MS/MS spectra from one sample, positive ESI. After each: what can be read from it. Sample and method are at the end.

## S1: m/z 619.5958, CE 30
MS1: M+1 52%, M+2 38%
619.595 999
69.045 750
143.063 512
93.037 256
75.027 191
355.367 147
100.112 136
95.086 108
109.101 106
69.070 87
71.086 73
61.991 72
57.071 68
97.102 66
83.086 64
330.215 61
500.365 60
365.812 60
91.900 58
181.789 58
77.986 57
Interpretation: Small ions: 109.101 C8H13+, 100.112 C6H14N+, 97.102 C7H13+, 95.086 C7H11+, 83.086 C6H11+, 69.070 C5H9+, 69.045 C3H5N2+. tR 1137 s.

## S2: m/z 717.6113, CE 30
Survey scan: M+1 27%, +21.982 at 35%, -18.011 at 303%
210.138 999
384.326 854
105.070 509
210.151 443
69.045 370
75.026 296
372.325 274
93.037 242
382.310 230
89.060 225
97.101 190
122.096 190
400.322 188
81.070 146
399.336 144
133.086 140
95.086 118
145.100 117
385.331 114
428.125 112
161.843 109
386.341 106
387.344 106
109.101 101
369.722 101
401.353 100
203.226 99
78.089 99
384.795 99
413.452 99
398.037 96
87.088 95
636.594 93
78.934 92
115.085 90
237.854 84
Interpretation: Small ions: 133.086 C6H13O3+, 122.096 C8H12N+, 109.101 C8H13+, 105.070 C8H9+, 97.101 C7H13+, 95.086 C7H11+, 89.060 C4H9O2+, 81.070 C6H9+, 69.045 C3H5N2+. tR 1137 s.

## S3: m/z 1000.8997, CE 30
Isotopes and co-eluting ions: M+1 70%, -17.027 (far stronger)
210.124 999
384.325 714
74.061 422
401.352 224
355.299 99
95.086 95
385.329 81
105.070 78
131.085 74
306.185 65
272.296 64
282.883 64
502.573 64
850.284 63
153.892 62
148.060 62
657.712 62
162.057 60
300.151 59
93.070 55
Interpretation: Small ions: 105.070 C8H9+, 95.086 C7H11+, 93.070 C7H9+. tR 1137 s.

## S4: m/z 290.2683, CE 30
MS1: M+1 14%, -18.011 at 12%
290.268 999 precursor
242.247 300 C15H32NO+ (CH4O2 lost)
122.081 125 C4H12NO3+ (C12H24 lost)
74.061 83 C3H8NO+
134.989 68
245.861 60
61.002 56
Interpretation: Ion C16H36NO3+, likely [M+H]+ of C16H35NO3; structure open. Likely class: Organonitrogen compounds. (p = 0.75). tR 1138 s.
Chance of each structure for C16H35NO3 [M+H]+: N,N-bis(2-hydroxyethyl)dodecan-1-amine oxide, CCCCCCCCCCCC[N+]([O-])(CCO)CCO (0.37); not listed (0.63)

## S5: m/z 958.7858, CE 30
699.250 999
81.070 985 C6H9+
95.086 934 C7H11+
69.071 702 C5H9+
739.831 694
584.897 651
67.055 554 C5H7+
Interpretation: Best ion formula, uncertain: C62H104NO6+. (p = 0.75). tR 1139 s.

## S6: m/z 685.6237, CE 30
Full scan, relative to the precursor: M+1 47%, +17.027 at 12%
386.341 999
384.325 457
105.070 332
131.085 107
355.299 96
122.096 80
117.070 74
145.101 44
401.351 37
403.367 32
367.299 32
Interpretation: Best ion formula, uncertain: C44H81N2O3+. tR 1139 s.

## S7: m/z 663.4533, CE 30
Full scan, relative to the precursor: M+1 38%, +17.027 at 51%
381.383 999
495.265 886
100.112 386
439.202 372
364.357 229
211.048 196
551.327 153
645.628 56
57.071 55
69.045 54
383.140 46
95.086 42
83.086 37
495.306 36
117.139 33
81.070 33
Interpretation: Ion C42H64O4P+, likely [M+H]+ of C42H63O4P; structure open. tR 1139 s.

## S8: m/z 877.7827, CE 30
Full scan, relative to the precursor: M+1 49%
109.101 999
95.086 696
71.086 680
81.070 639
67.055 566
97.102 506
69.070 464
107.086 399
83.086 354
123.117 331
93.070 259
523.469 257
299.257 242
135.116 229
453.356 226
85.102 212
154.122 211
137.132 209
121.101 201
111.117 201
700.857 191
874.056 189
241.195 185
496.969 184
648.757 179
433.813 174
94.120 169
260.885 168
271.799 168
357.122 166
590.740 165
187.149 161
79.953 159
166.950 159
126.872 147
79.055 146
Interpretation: Small ions: 154.122 C9H16NO+, 137.132 C10H17+, 123.117 C9H15+, 121.101 C9H13+, 111.117 C8H15+, 109.101 C8H13+, 107.086 C8H11+, 97.102 C7H13+, 95.086 C7H11+, 93.070 C7H9+, 85.102 C6H13+, 81.070 C6H9+, 71.086 C5H11+, 69.070 C5H9+. tR 1139 s.

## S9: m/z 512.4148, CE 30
210.227 999
89.060 492 C4H9O2+
133.086 415 C6H13O3+
133.065 400 C9H9O+
147.080 229 C10H11O+
107.049 172 C7H7O+
181.086 90 C10H13O3+
177.112 79 C8H17O4+
91.055 77 C7H7+
66.082 75
256.263 73
85.866 71
272.100 67
57.071 66 C4H9+
504.812 65
424.676 65
181.888 64
208.956 64
54.076 61
Interpretation: Best ion formula, uncertain: C26H58NO8+. This spectrum alone may not be enough to confirm it. (p = 0.74) The spectrum may be mixed. tR 1140 s.
Chance of each structure for C26H54O8 [M+NH4]+: Dodecylheptaglycol, CCCCCCCCCCCCOCCOCCOCCOCCOCCOCCOCCO (0.45); not listed (0.55)

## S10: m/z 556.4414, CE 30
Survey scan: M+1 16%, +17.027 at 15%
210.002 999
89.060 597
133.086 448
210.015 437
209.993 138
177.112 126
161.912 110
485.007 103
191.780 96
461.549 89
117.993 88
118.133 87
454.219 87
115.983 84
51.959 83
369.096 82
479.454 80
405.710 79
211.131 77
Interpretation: Ion C28H62NO9+, likely [M+NH4]+ of C28H58O9; structure open. tR 1140 s.

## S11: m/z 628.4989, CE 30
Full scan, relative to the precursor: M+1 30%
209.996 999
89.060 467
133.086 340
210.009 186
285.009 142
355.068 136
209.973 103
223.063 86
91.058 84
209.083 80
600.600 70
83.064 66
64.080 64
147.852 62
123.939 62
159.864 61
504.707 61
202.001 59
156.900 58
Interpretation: Best ion formula, uncertain: C32H70NO10+. tR 1140 s.

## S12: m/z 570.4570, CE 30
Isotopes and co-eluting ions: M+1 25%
210.009 999
89.060 808 C4H9O2+
133.086 590 C6H13O3+
81.070 83 C6H9+
462.730 59
69.926 56
108.113 55
341.731 55
104.849 55
527.422 54
98.866 53
125.923 53
Interpretation: Ion C29H64NO9+, likely [M+NH4]+ of C29H60O9; structure open. Likely class: Organooxygen compounds. A better scan would help confirm this. (p = 0.90). tR 1141 s.
Chance of each structure for C29H60O9 [M+NH4]+: CCCCCCCCCCCC(C)OCCOCCOCCOCCOCCOCCOCCOCCO (0.23); CCCCCCCCCCCCCOCCOCCOCCOCCOCCOCCOCCOCCO (0.13); CCCCCCCCCCC(CC)OCCOCCOCCOCCOCCOCCOCCOCCO (in silico) (0.03); CCCCCCC(CCCCCC)OCCOCCOCCOCCOCCOCCOCCOCCO (in silico) (0.03); not listed (0.58)

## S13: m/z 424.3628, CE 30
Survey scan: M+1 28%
211.163 999
89.060 764
133.086 515
239.149 171 C10H23O6+ (C12H27N lost)
71.086 118 C5H11+
392.791 96
376.331 92
227.129 90
57.947 89
402.419 88
193.823 83
138.815 82
50.968 76
Interpretation: Best ion formula, uncertain: C22H50NO6+. (p = 0.71). tR 1141 s.

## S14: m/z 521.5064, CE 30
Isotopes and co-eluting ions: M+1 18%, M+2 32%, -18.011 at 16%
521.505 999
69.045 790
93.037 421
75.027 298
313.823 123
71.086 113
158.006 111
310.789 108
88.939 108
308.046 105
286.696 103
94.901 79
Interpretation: Small ions: 71.086 C5H11+, 69.045 C3H5N2+. tR 1142 s.

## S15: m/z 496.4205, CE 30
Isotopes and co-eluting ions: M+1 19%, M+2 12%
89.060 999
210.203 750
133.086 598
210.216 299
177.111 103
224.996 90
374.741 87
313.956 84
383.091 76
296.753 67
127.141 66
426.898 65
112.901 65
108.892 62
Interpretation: Ion C26H58NO7+, likely [M+NH4]+ of C26H54O7; structure open. A better scan would help confirm this. (p = 0.85). tR 1142 s.
Chance of each structure for C26H54O7 [M+NH4]+: 3,6,9,12,15,18-Hexaoxadotriacontan-1-ol, CCCCCCCCCCCCCCOCCOCCOCCOCCOCCOCCO (0.28); CCCCCCCCCCCCC(C)OCCOCCOCCOCCOCCOCCO (in silico) (0.05); not listed (0.67)

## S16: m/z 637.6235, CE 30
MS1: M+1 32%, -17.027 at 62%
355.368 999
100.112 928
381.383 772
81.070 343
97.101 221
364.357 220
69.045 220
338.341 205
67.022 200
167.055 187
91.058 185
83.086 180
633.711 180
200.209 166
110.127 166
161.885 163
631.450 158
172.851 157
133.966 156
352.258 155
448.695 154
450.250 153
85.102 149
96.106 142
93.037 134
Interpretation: Best ion formula, uncertain: C40H81N2O3+. tR 1142 s.

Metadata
Acquired on: Thermo Q Exactive HF-X Orbitrap
Preparation in this study: Plasma fractionated by FPLC (Superose 6); lipids extracted with MTBE/methanol/water with SPLASH internal standard; reversed-phase C30 LC-MS, Q Exactive HF-X, polarity switching, 200-1400 m/z.
Run type: pooled QC
Method: reversed phase C30, polarity switching
This injection: material: Blood (plasma); chromatography: Reversed phase; Thermo Accucore C30 (150 x 2.1 mm, 2.6 µm); sample source: Plasma VLDL Fraction
Title: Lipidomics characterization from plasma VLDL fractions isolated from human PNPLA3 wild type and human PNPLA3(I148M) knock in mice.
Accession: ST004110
